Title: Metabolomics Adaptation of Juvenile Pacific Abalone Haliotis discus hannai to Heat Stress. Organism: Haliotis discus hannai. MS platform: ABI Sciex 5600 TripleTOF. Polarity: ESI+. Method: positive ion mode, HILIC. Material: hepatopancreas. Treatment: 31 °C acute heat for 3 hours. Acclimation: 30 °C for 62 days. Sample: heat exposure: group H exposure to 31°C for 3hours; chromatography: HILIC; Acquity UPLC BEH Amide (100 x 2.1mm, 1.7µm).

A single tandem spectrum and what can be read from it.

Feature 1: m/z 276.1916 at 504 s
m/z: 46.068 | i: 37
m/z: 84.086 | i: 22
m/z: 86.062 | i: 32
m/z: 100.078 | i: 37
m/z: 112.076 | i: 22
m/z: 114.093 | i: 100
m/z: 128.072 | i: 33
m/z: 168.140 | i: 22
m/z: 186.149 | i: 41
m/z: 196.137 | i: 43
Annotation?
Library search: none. No confident formula. Low-mass fragments fit 114.093 C6H12NO+, 86.062 C4H8NO+.
